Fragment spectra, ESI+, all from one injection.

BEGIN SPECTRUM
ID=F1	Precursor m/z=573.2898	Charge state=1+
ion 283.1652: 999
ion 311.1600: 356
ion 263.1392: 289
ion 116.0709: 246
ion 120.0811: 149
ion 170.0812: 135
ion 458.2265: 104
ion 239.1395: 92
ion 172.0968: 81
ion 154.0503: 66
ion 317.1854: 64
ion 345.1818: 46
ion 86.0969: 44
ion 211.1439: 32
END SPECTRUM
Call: By mass alone: 172.0968 C8H14NO3+, 170.0812 C8H12NO3+, 154.0503 C7H8NO3+, 120.0811 C8H10N+, 116.0709 C5H10NO2+. No confident formula. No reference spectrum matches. tR 5.0 min.

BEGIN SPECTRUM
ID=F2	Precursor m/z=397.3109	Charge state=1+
ion 397.3104: 999 precursor
ion 123.0443: 677 C7H7O2+
ion 133.1013: 319 C10H13+
ion 135.1169: 319 C10H15+
ion 149.1326: 210 C11H17+
ion 93.0704: 163 C7H9+
ion 105.0702: 158 C8H9+
ion 121.1014: 154 C9H13+
ion 81.0706: 147 C6H9+
ion 95.0861: 146 C7H11+
ion 107.0860: 140 C8H11+
ion 109.1016: 85 C8H13+
ion 79.0548: 78 C6H7+
ion 163.0749: 71 C10H11O2+
ion 91.0547: 68 C7H7+
ion 137.0599: 57 C8H9O2+
ion 111.0446: 55 C6H7O2+
ion 149.0598: 49 C9H9O2+
ion 335.2944: 45
ion 163.1483: 44 C12H19+
ion 83.0860: 41 C6H11+
ion 352.3212: 38
ion 123.1170: 36 C9H15+
ion 355.2641: 30 C24H35O2+ loss of C3H6
ion 277.2171: 29 C18H29O2+
ion 119.0861: 26
ion 147.1170: 26
ion 97.1019: 24
ion 177.0904: 23
ion 315.2321: 21
END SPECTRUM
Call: Ion formula probably C27H41O2+. (p = 0.59). tR 7.1 min.

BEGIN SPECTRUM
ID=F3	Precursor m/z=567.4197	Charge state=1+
ion 119.0859: 999 C9H11+
ion 133.1014: 790 C10H13+
ion 135.1170: 676 C10H15+
ion 121.1014: 610 C9H13+
ion 175.1481: 571 C13H19+
ion 145.1014: 493 C11H13+
ion 107.0859: 492 C8H11+
ion 157.1012: 434 C12H13+
ion 109.1016: 420 C8H13+
ion 95.0860: 416 C7H11+
ion 93.0703: 401 C7H9+
ion 159.1168: 393 C12H15+
ion 105.0702: 365 C8H9+
ion 171.1172: 276 C13H15+
ion 173.1327: 275 C13H17+
ion 187.1477: 265 C14H19+
ion 183.1170: 243 C14H15+
ion 147.1171: 234 C11H15+
ion 209.1327: 231 C16H17+
ion 185.1322: 228 C14H17+
ion 197.1330: 217 C15H17+
ion 131.0856: 205 C10H11+
ion 143.0854: 200 C11H11+
ion 161.1325: 193 C12H17+
ion 81.0705: 185 C6H9+
ion 137.0597: 175 C8H9O2+
ion 104.1075: 163
ion 123.1170: 163 C9H15+
ion 199.1481: 161 C15H19+
ion 201.1637: 158 C15H21+
ion 169.1013: 148 C13H13+
ion 211.1481: 135 C16H19+
ion 109.0651: 126 C7H9O+
ion 195.1175: 122 C15H15+
ion 223.1480: 120 C17H19+
ion 79.0549: 110 C6H7+
END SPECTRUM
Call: Ion C40H55O2+, likely [M+H]+ of C40H54O2; structure open. (p = 0.84). tR 7.7 min.
Possible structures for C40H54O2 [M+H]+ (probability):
  Diatoxanthin, CC(C#CC1=C(C)CC(O)CC1(C)C)=CC=CC(C)=CC=CC=C(C)C=CC=C(C)C=CC1=C(C)CC(O)CC1(C)C: 11%
  none of these: 89%

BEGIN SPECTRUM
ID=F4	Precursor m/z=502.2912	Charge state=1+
ion 459.2485: 999 C21H41NaO7P+ loss of C2H5N
ion 441.2389: 296 C21H39NaO6P+ loss of C2H7NO
ion 502.2860: 276 precursor
ion 339.2899: 200 C21H39O3+
ion 104.1074: 184 C5H14NO+
ion 443.2542: 115 C21H41NaO6P+ loss of C2H5NO
ion 120.9665: 91
ion 195.0032: 80 C3H9NaO6P+
ion 86.0969: 54 C5H12N+
ion 379.2825: 46 C21H40NaO4+
ion 164.0082: 35
ion 176.9918: 30
END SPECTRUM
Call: Probably LPE 18:1, C23H46NO7P, as [M+Na]+. (p = 0.84). tR 6.1 min.

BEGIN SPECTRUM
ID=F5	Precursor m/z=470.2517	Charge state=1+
ion 285.2424: 999 C17H33O3+
ion 88.0399: 330 C3H6NO2+
ion 155.0104: 210 C3H8O5P+
ion 106.0504: 193 C3H8NO3+
ion 365.2098: 143 C17H34O6P+
ion 109.1017: 71 C8H13+
ion 298.2379: 70 C17H32NO3+
ion 95.0862: 61 C7H11+
ion 81.0703: 50 C6H9+
ion 211.2060: 49 C14H27O+
ion 329.2961: 41
ion 98.9846: 40
END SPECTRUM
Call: Tentatively the lipid LPS 14:0 (C20H40NO9P, [M+H]+). (p = 0.70). tR 6.1 min.

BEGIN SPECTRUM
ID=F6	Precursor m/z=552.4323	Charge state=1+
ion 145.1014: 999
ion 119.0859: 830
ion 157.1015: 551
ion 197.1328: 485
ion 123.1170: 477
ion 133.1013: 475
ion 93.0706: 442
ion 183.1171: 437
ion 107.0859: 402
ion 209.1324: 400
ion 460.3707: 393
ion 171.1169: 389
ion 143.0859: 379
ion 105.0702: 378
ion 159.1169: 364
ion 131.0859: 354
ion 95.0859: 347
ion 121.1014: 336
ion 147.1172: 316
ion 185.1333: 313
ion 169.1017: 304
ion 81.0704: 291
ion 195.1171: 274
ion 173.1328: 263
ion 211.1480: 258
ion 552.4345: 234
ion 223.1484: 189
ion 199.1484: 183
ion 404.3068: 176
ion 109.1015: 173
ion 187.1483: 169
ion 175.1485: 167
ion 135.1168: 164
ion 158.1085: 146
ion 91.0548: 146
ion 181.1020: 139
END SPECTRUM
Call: By mass alone: 173.1328 C13H17+, 171.1169 C13H15+, 169.1017 C13H13+, 159.1169 C12H15+, 157.1015 C12H13+, 147.1172 C11H15+, 145.1014 C11H13+, 143.0859 C11H11+, 135.1168 C10H15+, 133.1013 C10H13+, 131.0859 C10H11+, 123.1170 C9H15+, 121.1014 C9H13+, 119.0859 C9H11+, 109.1015 C8H13+, 107.0859 C8H11+, 105.0702 C8H9+, 95.0859 C7H11+, 91.0548 C7H7+, 81.0704 C6H9+. No confident formula. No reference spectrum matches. tR 9.5 min.

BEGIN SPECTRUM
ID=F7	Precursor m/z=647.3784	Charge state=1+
ion 471.3471: 999 C30H47O4+
ion 123.0443: 663 C7H7O2+
ion 495.3470: 177 C32H47O4+
ion 111.0447: 64 C6H7O2+
ion 161.0603: 59 C10H9O2+
ion 147.0445: 58 C9H7O2+
ion 137.0601: 53 C8H9O2+
ion 507.3476: 39
END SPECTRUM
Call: Ion formula probably C36H55O10+. (p = 0.87). tR 6.6 min.

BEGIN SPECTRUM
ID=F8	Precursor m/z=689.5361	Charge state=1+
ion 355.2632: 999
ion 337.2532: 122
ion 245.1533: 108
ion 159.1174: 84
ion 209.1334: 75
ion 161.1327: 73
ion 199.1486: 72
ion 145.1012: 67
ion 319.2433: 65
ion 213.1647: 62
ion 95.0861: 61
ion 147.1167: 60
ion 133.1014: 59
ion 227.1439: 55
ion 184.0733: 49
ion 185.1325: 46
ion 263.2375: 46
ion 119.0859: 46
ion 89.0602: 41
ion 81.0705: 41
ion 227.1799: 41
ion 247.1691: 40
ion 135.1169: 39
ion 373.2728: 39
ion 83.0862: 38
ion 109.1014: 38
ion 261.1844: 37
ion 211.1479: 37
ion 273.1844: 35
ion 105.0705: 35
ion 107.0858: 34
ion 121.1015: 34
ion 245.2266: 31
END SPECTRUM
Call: By mass alone: 161.1327 C12H17+, 159.1174 C12H15+, 147.1167 C11H15+, 145.1012 C11H13+, 133.1014 C10H13+, 95.0861 C7H11+. Tentative formulas, best first: C42H73O7+, score 0.32. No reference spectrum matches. tR 8.1 min.

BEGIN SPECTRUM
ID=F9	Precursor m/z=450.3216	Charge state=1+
ion 127.1120: 999 C8H15O+
ion 149.0232: 122 C8H5O3+
ion 116.0185: 50
ion 361.4057: 48
ion 105.9192: 44
END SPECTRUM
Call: Ion formula probably C26H44NO5+. (p = 0.78). tR 7.6 min.

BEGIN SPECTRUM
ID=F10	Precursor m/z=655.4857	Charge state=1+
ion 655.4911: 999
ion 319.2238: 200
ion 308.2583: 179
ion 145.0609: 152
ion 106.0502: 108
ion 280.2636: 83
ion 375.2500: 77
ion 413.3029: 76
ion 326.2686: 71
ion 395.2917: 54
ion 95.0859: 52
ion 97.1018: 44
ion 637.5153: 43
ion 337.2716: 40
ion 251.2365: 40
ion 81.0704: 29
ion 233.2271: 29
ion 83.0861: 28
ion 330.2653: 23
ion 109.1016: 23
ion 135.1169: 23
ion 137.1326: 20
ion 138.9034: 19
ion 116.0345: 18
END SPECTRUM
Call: By mass alone: 145.0609 C5H9N2O3+, 137.1326 C10H17+, 135.1169 C10H15+, 116.0345 C4H6NO3+, 109.1016 C8H13+, 106.0502 C3H8NO3+, 97.1018 C7H13+, 95.0859 C7H11+, 83.0861 C6H11+, 81.0704 C6H9+. No confident formula. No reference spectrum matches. tR 9.2 min.

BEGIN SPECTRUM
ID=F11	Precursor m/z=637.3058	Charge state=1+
ion 581.2430: 999 C29H43O8P2+ loss of C4H8
ion 337.0238: 460 C11H15O8P2+
ion 525.1806: 445 C25H35O8P2+
ion 637.3048: 328 precursor
ion 393.0862: 184 C15H23O8P2+
ion 147.1170: 168 C11H15+
ion 469.1175: 151 C21H27O8P2+
ion 83.0497: 104 C5H7O+
ion 239.0472: 86 C11H12O4P+
ion 173.0924: 35
ion 413.0559: 35
END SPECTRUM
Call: [M+H]+ of C33H50O8P2; best candidate, uncertain: CC(C)(C)c1ccc(OP2(=O)OCC3(CO2)COP(=O)(Oc2ccc(C(C)(C)C)cc2C(C)(C)C)OC3)c(C(C)(C)C)c1. (p = 0.64). tR 7.7 min.
Possible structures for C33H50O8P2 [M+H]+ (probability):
  CC(C)(C)c1ccc(OP2(=O)OCC3(CO2)COP(=O)(Oc2ccc(C(C)(C)C)cc2C(C)(C)C)OC3)c(C(C)(C)C)c1: 64%
  none of these: 36%

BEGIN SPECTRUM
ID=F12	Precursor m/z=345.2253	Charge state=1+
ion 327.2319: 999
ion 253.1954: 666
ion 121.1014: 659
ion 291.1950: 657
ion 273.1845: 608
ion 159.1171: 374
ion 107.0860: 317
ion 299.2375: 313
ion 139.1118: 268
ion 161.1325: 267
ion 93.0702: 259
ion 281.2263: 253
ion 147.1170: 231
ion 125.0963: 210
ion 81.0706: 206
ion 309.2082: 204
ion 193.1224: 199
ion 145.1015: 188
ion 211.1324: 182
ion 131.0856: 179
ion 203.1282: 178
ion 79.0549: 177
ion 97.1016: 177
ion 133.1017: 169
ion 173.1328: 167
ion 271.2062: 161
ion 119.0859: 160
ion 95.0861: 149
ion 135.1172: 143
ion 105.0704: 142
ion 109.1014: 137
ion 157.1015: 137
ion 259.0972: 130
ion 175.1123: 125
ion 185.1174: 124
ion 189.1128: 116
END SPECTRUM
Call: Losses from the precursor: 3 H2O to 291.1950. By mass alone: 173.1328 C13H17+, 161.1325 C12H17+, 159.1171 C12H15+, 157.1015 C12H13+, 147.1170 C11H15+, 145.1015 C11H13+, 139.1118 C9H15O+, 135.1172 C10H15+, 133.1017 C10H13+, 131.0856 C10H11+, 125.0963 C8H13O+, 121.1014 C9H13+, 119.0859 C9H11+, 109.1014 C8H13+, 107.0860 C8H11+, 105.0704 C8H9+, 97.1016 C7H13+, 95.0861 C7H11+, 93.0702 C7H9+. No confident formula. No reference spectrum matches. tR 4.6 min.

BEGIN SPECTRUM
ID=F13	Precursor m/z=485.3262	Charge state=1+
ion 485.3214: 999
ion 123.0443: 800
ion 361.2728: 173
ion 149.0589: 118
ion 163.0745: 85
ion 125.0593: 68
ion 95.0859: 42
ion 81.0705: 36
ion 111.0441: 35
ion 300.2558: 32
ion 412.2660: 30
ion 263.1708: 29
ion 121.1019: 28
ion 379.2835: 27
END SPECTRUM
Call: By mass alone: 123.0443 C7H7O2+, 95.0859 C7H11+. No confident formula. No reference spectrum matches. tR 6.7 min.

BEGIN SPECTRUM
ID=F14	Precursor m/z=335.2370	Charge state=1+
ion 335.2375: 999 precursor
ion 209.1325: 876 C16H17+
ion 317.2269: 732 C24H29+ loss of H2O
ion 227.1428: 604 C16H19O+
ion 253.1597: 198 C18H21O+ loss of C6H10
ion 235.1479: 140 C18H19+
ion 95.0860: 121 C7H11+
ion 291.2104: 79
ion 183.1174: 78 C14H15+
ion 223.1492: 76 C17H19+
ion 157.1016: 73 C12H13+
ion 199.1489: 73 C15H19+
ion 225.1640: 72 C17H21+
ion 93.0706: 70 C7H9+
ion 159.1171: 68 C12H15+
ion 251.1803: 65 C19H23+ loss of C5H8O
ion 211.1490: 64 C16H19+
ion 275.1794: 62 C21H23+ loss of C3H8O
ion 171.1175: 62 C13H15+
ion 119.0859: 59 C9H11+
ion 263.1798: 59 C20H23+ loss of C4H8O
ion 85.0655: 57 C5H9O+
ion 169.1015: 56 C13H13+
ion 261.1641: 52 C20H21+ loss of C4H10O
ion 121.1017: 49 C9H13+
ion 173.1333: 48 C13H17+
ion 237.1639: 48 C18H21+ loss of C6H10O
ion 197.1324: 48 C15H17+
ion 133.1014: 47 C10H13+
ion 81.0703: 45 C6H9+
ion 221.1322: 44 C17H17+
ion 109.1017: 44 C8H13+
ion 271.2071: 44 C19H27O+ loss of C5H4
ion 307.2419: 43 C23H31+ loss of CO
ion 279.1750: 43 C20H23O+ loss of C4H8
ion 267.1751: 42 C19H23O+ loss of C5H8
END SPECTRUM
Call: Ion formula probably C24H31O+. (p = 0.85). tR 4.9 min.

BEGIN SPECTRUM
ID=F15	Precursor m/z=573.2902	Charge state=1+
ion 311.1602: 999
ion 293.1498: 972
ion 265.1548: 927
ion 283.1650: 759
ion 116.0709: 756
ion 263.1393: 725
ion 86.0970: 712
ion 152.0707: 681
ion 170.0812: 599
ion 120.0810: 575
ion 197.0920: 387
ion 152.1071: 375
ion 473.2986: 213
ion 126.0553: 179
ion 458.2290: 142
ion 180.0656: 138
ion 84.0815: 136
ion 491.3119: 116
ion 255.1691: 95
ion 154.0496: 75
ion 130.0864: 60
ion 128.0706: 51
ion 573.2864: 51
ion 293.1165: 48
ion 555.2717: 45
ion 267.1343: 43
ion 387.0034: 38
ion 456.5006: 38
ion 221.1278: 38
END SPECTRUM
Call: By mass alone: 170.0812 C8H12NO3+, 152.1071 C9H14NO+, 152.0707 C8H10NO2+, 130.0864 C6H12NO2+, 128.0706 C6H10NO2+, 126.0553 C6H8NO2+, 120.0810 C8H10N+, 116.0709 C5H10NO2+, 86.0970 C5H12N+. No confident formula. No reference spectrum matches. tR 4.4 min.

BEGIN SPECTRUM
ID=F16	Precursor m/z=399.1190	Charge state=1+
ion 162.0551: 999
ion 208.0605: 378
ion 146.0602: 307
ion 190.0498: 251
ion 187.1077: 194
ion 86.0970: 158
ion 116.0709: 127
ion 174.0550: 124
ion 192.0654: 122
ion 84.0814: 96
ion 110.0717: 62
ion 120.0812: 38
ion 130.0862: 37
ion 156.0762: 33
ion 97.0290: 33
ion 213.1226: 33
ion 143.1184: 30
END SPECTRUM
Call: By mass alone: 116.0709 C5H10NO2+, 110.0717 C5H8N3+, 86.0970 C5H12N+, 84.0814 C5H10N+. Tentative formulas, best first: C20H19N2O7+, score 0.16. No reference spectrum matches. tR 0.5 min.

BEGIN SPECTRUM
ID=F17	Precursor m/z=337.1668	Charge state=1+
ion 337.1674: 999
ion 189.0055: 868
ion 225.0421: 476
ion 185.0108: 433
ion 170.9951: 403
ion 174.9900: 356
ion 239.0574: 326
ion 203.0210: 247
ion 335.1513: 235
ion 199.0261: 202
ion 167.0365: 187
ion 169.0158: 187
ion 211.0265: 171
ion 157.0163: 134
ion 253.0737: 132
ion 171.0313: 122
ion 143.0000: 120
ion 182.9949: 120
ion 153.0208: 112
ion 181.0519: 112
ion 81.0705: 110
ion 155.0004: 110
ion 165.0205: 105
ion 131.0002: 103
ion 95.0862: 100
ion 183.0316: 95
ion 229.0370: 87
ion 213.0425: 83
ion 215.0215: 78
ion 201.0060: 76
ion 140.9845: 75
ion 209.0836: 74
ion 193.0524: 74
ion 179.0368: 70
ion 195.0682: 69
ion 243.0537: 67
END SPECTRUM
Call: Reads as metal adduct ion. (p = 0.88). tR 7.5 min.

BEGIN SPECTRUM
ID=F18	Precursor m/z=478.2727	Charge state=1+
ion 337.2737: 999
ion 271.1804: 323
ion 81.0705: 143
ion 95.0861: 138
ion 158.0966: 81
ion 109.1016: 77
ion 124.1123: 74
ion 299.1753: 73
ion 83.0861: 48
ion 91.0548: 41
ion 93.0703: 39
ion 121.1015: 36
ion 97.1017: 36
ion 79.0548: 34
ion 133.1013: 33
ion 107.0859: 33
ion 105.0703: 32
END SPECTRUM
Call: By mass alone: 158.0966 C11H12N+, 124.1123 C8H14N+, 109.1016 C8H13+, 95.0861 C7H11+, 81.0705 C6H9+. Tentative formulas, best first: C25H40N3O4S+, score 0.36. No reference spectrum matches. tR 5.8 min.

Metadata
Organism: Mus musculus
Instrument: Q Exactive
Sample: health: healthy; extract: methanol-water (4:1); time: day 0; treatment: normal diet (control); method: C18 reverse phase, ESI positive, Q Exactive, microflow; material: feces; diet phase: returned to normal diet
Dataset: 09182020 Mouse diet study microflow
Keywords: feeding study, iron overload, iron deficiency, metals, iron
